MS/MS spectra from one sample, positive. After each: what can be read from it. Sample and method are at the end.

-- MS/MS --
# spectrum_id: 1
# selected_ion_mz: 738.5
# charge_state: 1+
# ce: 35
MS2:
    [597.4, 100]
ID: Best ion formula, uncertain: C41H73NO8P+. This scan alone may not settle the call. Confidence 0.70. tR 2990 s.

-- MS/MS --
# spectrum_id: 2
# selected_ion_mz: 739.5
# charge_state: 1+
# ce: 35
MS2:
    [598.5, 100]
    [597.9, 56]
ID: Best ion formula, uncertain: C41H73NO8P+. What was isolated is the M+1 isotope of that ion. Confidence 0.69. tR 2977 s.

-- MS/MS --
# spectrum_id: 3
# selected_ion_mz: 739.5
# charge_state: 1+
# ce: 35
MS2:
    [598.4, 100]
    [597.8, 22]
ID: Best ion formula, uncertain: C41H73NO8P+. What was isolated is the M+1 isotope of that ion. Confidence 0.65. tR 3001 s.

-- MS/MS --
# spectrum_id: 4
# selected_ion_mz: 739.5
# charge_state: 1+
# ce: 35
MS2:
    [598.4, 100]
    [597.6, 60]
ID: Best ion formula, uncertain: C41H73NO8P+. What was isolated is the M+1 isotope of that ion. Confidence 0.70. tR 2980 s.

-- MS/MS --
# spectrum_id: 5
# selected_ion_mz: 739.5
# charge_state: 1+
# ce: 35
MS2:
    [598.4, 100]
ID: Best ion formula, uncertain: C41H73NO8P+. What was isolated is the M+1 isotope of that ion. tR 2997 s.

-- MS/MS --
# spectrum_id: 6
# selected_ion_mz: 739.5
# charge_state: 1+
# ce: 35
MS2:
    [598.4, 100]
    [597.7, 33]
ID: Best ion formula, uncertain: C41H73NO8P+. What was isolated is the M+1 isotope of that ion. tR 2982 s.

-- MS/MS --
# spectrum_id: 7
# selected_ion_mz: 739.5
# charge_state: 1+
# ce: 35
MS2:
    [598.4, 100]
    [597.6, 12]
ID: Best ion formula, uncertain: C41H73NO8P+. What was isolated is the M+1 isotope of that ion. tR 2929 s.

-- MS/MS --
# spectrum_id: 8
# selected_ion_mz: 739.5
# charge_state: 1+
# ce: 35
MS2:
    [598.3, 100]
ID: Best ion formula, uncertain: C41H73NO8P+. What was isolated is the M+1 isotope of that ion. tR 2999 s.

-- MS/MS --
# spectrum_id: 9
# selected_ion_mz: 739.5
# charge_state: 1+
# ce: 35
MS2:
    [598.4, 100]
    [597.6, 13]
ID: Best ion formula, uncertain: C41H73NO8P+. What was isolated is the M+1 isotope of that ion. Confidence 0.70. tR 2989 s.

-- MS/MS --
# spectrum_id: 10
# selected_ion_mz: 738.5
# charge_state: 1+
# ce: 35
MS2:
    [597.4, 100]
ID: Best ion formula, uncertain: C41H73NO8P+. This scan alone may not settle the call. tR 2982 s.

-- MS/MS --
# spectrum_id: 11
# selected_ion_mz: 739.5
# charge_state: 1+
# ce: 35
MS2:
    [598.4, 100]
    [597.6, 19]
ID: Best ion formula, uncertain: C41H73NO8P+. What was isolated is the M+1 isotope of that ion. tR 2985 s.

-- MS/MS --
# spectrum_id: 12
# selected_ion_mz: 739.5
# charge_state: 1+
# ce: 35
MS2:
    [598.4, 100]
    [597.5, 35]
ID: Best ion formula, uncertain: C41H73NO8P+. What was isolated is the M+1 isotope of that ion. tR 2932 s.

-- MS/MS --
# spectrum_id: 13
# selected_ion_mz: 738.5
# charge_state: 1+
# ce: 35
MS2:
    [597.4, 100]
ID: Best ion formula, uncertain: C41H73NO8P+. This scan alone may not settle the call. tR 2928 s.

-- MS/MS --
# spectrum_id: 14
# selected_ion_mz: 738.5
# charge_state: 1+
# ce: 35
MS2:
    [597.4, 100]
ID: Best ion formula, uncertain: C41H73NO8P+. This scan alone may not settle the call. Confidence 0.70. tR 2978 s.

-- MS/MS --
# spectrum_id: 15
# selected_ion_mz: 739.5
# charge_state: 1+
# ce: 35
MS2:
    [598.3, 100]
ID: Best ion formula, uncertain: C41H73NO8P+. What was isolated is the M+1 isotope of that ion. tR 2979 s.

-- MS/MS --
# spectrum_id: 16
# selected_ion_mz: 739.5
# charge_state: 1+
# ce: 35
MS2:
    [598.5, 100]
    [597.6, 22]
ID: Tentatively the lipid PE 36:5 (C41H72NO8P, [M+H]+). What was isolated is the M+1 isotope of that ion. Confidence 0.67. tR 2994 s.

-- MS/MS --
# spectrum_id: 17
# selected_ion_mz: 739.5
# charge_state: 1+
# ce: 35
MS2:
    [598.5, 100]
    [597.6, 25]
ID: Best ion formula, uncertain: C41H73NO8P+. What was isolated is the M+1 isotope of that ion. Confidence 0.67. tR 2987 s.

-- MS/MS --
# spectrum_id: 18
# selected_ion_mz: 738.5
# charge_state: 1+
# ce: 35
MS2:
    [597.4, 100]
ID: Best ion formula, uncertain: C41H73NO8P+. This scan alone may not settle the call. tR 2930 s.

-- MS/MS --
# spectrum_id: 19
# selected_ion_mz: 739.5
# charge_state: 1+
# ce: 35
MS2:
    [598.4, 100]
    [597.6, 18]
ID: Best ion formula, uncertain: C41H73NO8P+. What was isolated is the M+1 isotope of that ion. tR 2984 s.

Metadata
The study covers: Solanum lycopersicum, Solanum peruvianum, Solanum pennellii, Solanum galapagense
MS platform: LTQ-FT (Thermo Fisher Scientific)
This injection: tissue: fruit; cultivar: LA1777; organism: Solanum habrochaites
Study: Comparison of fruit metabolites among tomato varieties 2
